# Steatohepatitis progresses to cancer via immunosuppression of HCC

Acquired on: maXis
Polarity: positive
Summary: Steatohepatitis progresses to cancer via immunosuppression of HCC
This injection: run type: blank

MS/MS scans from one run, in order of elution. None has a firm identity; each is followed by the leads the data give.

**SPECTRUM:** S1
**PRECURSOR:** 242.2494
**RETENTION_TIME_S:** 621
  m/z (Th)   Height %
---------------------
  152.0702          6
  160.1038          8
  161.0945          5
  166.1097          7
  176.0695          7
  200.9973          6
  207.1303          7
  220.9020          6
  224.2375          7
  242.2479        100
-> Ion formula probably C15H32NO+. A better scan would help confirm this.

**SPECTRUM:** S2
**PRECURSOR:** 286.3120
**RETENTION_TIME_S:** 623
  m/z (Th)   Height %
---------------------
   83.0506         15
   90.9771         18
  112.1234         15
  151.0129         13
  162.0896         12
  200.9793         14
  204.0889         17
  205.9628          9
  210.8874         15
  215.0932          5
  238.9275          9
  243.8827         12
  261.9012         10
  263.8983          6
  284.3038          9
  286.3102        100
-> Ion formula probably C18H40NO+. A better scan would help confirm this.

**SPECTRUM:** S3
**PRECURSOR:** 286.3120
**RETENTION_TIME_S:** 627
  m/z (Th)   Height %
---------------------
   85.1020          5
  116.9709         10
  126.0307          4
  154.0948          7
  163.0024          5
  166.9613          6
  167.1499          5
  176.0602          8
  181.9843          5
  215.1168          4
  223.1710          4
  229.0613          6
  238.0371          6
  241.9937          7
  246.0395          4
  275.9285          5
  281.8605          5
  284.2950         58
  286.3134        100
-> Ion formula probably C18H40NO+. A better scan would help confirm this.

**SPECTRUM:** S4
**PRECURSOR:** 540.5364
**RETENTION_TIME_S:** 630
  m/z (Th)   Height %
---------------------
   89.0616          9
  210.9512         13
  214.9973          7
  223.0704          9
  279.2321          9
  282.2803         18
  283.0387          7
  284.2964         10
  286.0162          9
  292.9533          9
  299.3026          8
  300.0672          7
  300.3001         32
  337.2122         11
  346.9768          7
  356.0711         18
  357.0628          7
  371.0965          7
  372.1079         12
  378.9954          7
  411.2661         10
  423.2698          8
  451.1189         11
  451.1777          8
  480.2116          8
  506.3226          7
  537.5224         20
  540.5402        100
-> Ion formula probably C34H70NO3+. A better scan would help confirm this.

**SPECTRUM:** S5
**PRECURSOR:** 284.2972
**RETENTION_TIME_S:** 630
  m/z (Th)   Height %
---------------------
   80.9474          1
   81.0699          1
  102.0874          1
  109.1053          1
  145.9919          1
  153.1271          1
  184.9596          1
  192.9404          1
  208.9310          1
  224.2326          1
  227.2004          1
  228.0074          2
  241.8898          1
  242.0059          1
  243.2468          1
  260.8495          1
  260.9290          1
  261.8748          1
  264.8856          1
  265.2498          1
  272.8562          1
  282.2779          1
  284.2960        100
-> Ion formula probably C18H38NO+. A better scan would help confirm this.

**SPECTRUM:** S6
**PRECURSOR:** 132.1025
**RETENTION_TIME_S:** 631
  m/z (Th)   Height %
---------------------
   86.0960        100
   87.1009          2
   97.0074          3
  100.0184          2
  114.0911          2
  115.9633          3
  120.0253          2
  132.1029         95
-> Tentatively Leucine, CC(C)CC(N)C(=O)O or a related isomer (C6H13NO2, [M+H]+). Estimated probability 0.60.
Candidates for C6H13NO2 [M+H]+, with the chance of each: Leucine, CC(C)CC(N)C(=O)O (0.60) | Isoleucine, CCC(C)C(N)C(=O)O (0.09) | none of these (0.31)
Peak formulas, by exact mass: 86.0960 C5H12N+ loss of CH2O2 | 132.1029 C6H14NO2+ (precursor)

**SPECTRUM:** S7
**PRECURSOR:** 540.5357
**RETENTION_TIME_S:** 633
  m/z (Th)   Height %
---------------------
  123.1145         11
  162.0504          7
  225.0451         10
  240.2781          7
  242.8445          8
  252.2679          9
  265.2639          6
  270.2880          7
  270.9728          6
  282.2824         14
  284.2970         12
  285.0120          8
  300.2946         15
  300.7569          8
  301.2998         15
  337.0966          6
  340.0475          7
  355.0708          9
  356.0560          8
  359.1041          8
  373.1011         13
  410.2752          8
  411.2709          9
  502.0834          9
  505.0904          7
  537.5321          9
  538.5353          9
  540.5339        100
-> Ion formula probably C34H70NO3+. A better scan would help confirm this.

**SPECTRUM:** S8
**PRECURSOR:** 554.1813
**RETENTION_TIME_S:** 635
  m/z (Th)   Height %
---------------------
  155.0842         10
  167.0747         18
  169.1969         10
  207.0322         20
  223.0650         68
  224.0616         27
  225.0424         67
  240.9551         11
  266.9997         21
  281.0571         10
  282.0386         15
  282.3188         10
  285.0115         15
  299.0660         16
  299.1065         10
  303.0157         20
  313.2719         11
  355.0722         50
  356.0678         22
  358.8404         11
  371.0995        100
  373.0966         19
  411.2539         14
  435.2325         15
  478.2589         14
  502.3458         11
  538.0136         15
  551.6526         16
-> Reads as siloxane background ion. A better scan would help confirm this. Estimated probability 0.84.

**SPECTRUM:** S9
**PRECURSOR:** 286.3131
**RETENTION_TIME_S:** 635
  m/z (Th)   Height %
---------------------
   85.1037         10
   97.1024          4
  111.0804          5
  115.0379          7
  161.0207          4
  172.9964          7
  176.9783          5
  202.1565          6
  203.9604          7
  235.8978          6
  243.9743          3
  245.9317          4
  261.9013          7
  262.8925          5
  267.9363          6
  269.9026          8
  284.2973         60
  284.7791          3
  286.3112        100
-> Ion formula probably C18H40NO+. A better scan would help confirm this.

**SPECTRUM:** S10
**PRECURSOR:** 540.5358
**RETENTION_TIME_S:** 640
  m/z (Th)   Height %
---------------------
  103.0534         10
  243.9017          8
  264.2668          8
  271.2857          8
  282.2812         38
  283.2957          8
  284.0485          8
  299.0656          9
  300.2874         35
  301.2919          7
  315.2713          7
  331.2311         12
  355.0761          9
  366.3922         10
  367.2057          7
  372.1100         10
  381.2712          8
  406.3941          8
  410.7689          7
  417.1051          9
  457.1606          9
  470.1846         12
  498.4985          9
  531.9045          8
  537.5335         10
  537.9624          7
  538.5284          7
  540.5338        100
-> Ion formula probably C34H70NO3+.

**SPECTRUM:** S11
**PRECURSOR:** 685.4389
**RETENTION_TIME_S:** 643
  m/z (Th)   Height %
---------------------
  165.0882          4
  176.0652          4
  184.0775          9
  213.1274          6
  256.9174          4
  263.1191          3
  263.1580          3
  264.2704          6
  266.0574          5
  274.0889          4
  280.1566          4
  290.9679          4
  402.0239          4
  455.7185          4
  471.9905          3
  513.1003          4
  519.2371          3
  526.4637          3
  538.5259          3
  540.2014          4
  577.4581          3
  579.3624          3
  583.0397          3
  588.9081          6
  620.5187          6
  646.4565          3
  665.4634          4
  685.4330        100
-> Ion formula probably C42H63NaO4P+. This ion alone may not settle the call.

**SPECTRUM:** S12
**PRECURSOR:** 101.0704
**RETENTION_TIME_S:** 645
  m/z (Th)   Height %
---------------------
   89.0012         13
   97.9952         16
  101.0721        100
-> Ion formula probably C4H9N2O+. A better scan would help confirm this.

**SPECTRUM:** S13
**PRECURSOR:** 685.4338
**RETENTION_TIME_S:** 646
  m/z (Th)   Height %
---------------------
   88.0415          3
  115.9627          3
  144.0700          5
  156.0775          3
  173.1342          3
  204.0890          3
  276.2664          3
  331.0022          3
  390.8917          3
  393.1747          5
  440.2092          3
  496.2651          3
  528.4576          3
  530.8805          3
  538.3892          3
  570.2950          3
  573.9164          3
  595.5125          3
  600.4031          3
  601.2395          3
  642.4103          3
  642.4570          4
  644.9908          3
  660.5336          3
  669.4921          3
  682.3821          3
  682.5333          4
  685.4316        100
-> Ion formula C42H63NaO4P+; adduct and structure open. This ion alone may not settle the call.

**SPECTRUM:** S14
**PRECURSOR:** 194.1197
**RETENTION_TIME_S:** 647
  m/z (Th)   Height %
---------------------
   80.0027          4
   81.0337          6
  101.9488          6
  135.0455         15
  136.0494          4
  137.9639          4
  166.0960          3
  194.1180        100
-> Ion formula C11H16NO2+; adduct and structure open. A better scan would help confirm this. Estimated probability 0.93.
Peak formulas, by exact mass: 81.0337 C5H5O+ | 135.0455 C8H7O2+ loss of C3H9N | 194.1180 C11H16NO2+ (precursor)

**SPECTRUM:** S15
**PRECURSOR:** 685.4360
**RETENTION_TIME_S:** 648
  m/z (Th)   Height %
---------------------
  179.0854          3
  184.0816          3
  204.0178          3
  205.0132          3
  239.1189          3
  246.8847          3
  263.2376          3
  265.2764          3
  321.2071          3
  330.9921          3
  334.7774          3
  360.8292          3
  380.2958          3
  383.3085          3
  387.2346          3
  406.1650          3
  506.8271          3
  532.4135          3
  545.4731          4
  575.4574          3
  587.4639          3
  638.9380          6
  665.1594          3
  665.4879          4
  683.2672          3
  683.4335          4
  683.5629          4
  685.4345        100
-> Ion formula C42H63NaO4P+; adduct and structure open. This ion alone may not settle the call.

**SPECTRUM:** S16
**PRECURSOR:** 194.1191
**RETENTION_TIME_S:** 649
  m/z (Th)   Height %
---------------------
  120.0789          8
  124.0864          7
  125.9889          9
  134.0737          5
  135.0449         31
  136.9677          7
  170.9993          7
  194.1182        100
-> Ion formula C11H16NO2+; adduct and structure open. A better scan would help confirm this. Estimated probability 0.96.
Peak formulas, by exact mass: 135.0449 C8H7O2+ loss of C3H9N | 194.1182 C11H16NO2+ (precursor)

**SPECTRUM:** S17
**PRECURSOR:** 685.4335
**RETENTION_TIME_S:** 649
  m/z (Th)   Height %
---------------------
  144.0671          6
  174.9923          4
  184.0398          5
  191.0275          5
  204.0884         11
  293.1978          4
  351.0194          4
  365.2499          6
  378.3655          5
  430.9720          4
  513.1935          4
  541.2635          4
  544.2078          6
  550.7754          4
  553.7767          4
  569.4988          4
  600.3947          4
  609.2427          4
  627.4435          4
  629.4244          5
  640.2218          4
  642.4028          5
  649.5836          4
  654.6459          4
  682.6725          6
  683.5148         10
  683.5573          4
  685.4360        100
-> Ion formula C42H63NaO4P+; adduct and structure open. This ion alone may not settle the call.

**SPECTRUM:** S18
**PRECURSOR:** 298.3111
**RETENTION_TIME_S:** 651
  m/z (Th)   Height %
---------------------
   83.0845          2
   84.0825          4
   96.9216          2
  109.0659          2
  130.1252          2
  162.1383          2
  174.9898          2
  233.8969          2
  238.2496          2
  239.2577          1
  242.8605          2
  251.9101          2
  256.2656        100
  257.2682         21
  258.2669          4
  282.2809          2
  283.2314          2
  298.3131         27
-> C19H40NO+; most likely C19H39NO as [M+H]+. No structure assigned. Estimated probability 0.87.
Peak formulas, by exact mass: 256.2656 C16H34NO+ loss of C3H6 | 298.3131 C19H40NO+ (precursor)

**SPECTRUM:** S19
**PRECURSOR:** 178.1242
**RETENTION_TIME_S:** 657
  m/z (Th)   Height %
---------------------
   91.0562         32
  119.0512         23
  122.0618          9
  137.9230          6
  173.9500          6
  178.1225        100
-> Ion formula C11H16NO+; adduct and structure open. A better scan would help confirm this.
